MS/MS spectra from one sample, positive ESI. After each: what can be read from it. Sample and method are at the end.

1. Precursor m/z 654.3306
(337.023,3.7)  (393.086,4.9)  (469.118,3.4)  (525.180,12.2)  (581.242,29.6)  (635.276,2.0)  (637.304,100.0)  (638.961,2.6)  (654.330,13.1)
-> [M+NH4]+ of C33H50O8P2; best candidate, uncertain: CC(C)(C)c1ccc(OP2(=O)OCC3(CO2)COP(=O)(Oc2ccc(C(C)(C)C)cc2C(C)(C)C)OC3)c(C(C)(C)C)c1. Retention 164 s.
Fragment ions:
  m/z 393.086 C15H23O8P2+
  m/z 525.180 C25H35O8P2+
  m/z 581.242 C29H43O8P2+ loss of C4H11N
  m/z 637.304 C33H51O8P2+ loss of NH3
  m/z 654.330 C33H54NO8P2+ precursor
Candidates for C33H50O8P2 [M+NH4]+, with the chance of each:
  CC(C)(C)c1ccc(OP2(=O)OCC3(CO2)COP(=O)(Oc2ccc(C(C)(C)C)cc2C(C)(C)C)OC3)c(C(C)(C)C)c1 0.63
  none of these 0.37

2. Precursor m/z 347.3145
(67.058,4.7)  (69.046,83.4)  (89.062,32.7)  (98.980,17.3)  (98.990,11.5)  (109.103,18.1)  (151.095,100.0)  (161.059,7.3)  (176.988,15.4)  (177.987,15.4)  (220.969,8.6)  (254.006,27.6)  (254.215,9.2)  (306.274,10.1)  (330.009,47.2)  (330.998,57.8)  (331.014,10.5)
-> Ion formula C20H43O4+; adduct and structure open. This scan alone may not settle the call. Retention 163 s.

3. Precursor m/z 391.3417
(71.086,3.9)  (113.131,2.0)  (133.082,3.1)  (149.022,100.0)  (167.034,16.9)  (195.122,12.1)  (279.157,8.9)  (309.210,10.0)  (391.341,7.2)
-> Ion formula probably C22H47O5+. Another ion of the same compound would help confirm this. Retention 161 s.

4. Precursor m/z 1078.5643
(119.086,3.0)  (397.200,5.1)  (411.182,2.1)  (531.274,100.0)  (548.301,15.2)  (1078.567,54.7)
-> Ion formula probably C66H80NO12+. Another ion of the same compound would help confirm this. Much of the strong signal is not assigned to this ion. Retention 160 s.

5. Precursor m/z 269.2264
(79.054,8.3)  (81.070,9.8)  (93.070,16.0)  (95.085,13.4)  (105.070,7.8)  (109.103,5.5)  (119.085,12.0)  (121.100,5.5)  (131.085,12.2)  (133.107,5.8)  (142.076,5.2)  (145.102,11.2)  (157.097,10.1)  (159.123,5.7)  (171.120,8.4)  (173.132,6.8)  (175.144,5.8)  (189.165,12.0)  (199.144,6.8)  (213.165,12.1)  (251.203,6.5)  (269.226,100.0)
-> Ion formula probably C20H29+. Retention 158 s.

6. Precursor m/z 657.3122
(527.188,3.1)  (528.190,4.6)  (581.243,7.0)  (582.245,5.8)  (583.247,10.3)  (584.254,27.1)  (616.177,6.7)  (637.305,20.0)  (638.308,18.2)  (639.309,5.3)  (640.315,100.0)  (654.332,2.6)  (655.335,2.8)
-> Precursor loses HF to 637.305. Retention 159 s.

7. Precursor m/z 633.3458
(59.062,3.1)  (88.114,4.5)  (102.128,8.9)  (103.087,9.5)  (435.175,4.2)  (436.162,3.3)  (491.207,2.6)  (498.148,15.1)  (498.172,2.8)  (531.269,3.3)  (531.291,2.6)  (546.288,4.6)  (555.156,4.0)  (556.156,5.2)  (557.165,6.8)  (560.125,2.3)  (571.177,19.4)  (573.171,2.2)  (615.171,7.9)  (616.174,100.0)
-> Small ions: 103.087 C4H11N2O+, 102.128 C6H16N+. Retention 180 s.

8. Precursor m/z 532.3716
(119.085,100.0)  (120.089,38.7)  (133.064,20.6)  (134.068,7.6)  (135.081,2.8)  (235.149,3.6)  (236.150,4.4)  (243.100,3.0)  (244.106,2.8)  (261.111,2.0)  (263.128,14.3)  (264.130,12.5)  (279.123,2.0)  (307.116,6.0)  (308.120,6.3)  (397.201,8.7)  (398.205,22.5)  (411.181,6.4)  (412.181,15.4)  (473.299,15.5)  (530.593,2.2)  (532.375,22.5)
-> A weak lead: LPC O-18:0, C26H56NO6P, [M+Na]+. Another ion of the same compound would help confirm this. Retention 170 s.
Fragment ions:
  m/z 119.085 C9H11+
  m/z 133.064 C9H9O+
  m/z 473.299 C23H47NaO6P+ loss of C3H9N
  m/z 532.375 C26H56NNaO6P+ precursor

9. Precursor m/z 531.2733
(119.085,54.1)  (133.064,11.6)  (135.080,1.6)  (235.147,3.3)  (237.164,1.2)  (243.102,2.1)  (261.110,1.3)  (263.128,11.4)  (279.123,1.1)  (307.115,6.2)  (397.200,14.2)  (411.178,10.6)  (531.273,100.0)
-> Ion formula probably C33H39O6+. Another ion of the same compound would help confirm this. Retention 171 s.
Fragment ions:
  m/z 119.085 C9H11+
  m/z 133.064 C9H9O+
  m/z 235.147 C18H19+
  m/z 263.128 C15H19O4+
  m/z 397.200 C24H29O5+
  m/z 411.178 C24H27O6+
  m/z 531.273 C33H39O6+ precursor

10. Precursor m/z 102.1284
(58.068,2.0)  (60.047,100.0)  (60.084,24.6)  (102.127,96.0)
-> Ion formula probably C6H16N+. Retention 171 s.

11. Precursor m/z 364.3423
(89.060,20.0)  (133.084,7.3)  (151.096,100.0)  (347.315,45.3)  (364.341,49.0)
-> Likely 2-[2-(2-tetradecoxyethoxy)ethoxy]ethanol, CCCCCCCCCCCCCCOCCOCCOCCO or a close isomer (C20H42O4, [M+NH4]+). Class: Organooxygen compounds. Retention 163 s.
Fragment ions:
  m/z 151.096 C6H15O4+
  m/z 347.315 C20H43O4+ loss of NH3
  m/z 364.341 C20H46NO4+ precursor
Candidates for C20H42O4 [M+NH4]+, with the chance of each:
  2-[2-(2-tetradecoxyethoxy)ethoxy]ethanol, CCCCCCCCCCCCCCOCCOCCOCCO 0.72
  none of these 0.28

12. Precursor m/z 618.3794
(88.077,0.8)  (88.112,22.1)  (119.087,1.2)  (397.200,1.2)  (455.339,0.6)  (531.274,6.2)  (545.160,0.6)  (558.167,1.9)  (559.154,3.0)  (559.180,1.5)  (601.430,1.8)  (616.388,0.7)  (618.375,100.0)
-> Ranked ion formulas (unconfirmed): C38H52NO6+ (score 0.16, explains 55%). Small ions: 88.112 C5H14N+. Retention 161 s.

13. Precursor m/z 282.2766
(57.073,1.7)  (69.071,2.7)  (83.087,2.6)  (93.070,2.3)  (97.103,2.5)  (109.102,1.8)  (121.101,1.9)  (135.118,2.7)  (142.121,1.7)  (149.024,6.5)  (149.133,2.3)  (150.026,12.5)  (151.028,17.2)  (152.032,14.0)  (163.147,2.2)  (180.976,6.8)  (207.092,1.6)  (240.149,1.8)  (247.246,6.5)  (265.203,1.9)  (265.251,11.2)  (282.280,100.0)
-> Ion formula probably C18H36NO+. Retention 166 s.

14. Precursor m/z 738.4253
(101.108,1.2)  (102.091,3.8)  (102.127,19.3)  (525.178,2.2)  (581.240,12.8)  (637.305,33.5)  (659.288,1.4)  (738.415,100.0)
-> Ranked ion formulas (unconfirmed): C35H64NO15+ (score 0.37, explains 89%). Small ions: 102.127 C6H16N+. Retention 162 s.

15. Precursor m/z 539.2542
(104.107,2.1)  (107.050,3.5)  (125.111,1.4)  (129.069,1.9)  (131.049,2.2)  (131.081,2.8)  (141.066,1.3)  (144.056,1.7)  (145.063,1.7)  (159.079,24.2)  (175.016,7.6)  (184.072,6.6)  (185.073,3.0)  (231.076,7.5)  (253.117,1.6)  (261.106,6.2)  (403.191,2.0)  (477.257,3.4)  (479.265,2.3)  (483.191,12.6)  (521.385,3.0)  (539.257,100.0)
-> Precursor loses C4H8 to 483.191. Small ions: 104.107 C5H14NO+. Retention 179 s.

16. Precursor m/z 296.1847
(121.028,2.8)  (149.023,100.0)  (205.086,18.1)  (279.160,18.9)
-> Tentatively Dibutyl phthalate, CCCCOC(=O)c1ccccc1C(=O)OCCCC or a related isomer (C16H22O4, [M+NH4]+). Retention 184 s.
Fragment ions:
  m/z 149.023 C8H5O3+
  m/z 279.160 C16H23O4+ loss of NH3
Candidates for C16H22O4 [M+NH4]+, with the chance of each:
  Dibutyl phthalate, CCCCOC(=O)c1ccccc1C(=O)OCCCC 0.53
  Diisobutyl phthalate, CC(C)COC(=O)c1ccccc1C(=O)OCC(C)C 0.03
  none of these 0.44

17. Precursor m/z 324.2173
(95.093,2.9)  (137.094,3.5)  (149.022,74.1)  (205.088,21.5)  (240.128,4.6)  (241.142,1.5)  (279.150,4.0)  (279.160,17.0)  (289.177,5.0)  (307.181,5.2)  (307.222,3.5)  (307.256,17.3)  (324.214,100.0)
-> Ion formula probably C18H30NO4+. This scan alone may not settle the call. Retention 176 s.
Fragment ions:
  m/z 149.022 C8H5O3+
  m/z 279.160 C16H23O4+ loss of C2H7N
  m/z 289.177 C18H25O3+ loss of H2O + NH3
  m/z 324.214 C18H30NO4+ precursor

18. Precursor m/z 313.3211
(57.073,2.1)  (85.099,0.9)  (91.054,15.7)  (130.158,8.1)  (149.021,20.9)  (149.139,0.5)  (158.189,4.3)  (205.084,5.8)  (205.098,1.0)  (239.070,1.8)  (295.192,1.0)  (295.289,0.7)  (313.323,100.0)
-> Ion formula probably C19H41N2O+. Retention 181 s.

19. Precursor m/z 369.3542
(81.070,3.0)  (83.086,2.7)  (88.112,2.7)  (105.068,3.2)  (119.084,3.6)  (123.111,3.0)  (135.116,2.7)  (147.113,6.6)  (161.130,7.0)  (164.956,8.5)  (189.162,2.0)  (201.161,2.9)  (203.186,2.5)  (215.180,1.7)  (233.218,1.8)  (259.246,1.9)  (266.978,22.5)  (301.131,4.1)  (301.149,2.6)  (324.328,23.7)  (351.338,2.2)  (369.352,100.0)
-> Ion formula C27H45+; adduct and structure open. This scan alone may not settle the call. Retention 184 s.

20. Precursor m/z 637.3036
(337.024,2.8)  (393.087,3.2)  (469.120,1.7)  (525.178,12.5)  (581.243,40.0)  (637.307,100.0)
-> Ion formula probably C33H51O8P2+. Another ion of the same compound would help confirm this. Retention 167 s.
Fragment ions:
  m/z 393.087 C15H23O8P2+
  m/z 469.120 C21H27O8P2+
  m/z 525.178 C25H35O8P2+
  m/z 581.243 C29H43O8P2+ loss of C4H8
  m/z 637.307 C33H51O8P2+ precursor

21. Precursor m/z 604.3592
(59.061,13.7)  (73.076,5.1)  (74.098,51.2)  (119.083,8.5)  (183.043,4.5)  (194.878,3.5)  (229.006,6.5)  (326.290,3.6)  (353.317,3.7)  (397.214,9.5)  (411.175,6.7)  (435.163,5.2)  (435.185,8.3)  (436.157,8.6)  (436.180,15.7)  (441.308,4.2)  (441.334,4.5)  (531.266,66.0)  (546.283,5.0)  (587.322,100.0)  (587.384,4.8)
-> Small ions: 73.076 C3H9N2+, 59.061 C2H7N2+. Retention 183 s.

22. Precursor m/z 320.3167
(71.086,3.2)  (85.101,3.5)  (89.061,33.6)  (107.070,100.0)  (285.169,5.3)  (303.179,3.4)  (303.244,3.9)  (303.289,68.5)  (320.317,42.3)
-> Tentatively 2-(2-tetradecoxyethoxy)ethanol, CCCCCCCCCCCCCCOCCOCCO or a related isomer (C18H38O3, [M+NH4]+). Retention 171 s.
Fragment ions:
  m/z 107.070 C4H11O3+
  m/z 303.289 C18H39O3+ loss of NH3
  m/z 320.317 C18H42NO3+ precursor
Candidates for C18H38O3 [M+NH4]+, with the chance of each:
  2-(2-tetradecoxyethoxy)ethanol, CCCCCCCCCCCCCCOCCOCCO 0.62
  none of these 0.38

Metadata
Sample origin: Mus musculus
Study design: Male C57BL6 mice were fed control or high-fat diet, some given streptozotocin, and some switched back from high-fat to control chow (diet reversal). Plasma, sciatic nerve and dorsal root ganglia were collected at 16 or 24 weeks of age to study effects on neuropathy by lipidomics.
Treatment: high-fat diet plus streptozotocin
Material: plasma
Strain: C57BL/6
Time: 16 weeks of age
Project: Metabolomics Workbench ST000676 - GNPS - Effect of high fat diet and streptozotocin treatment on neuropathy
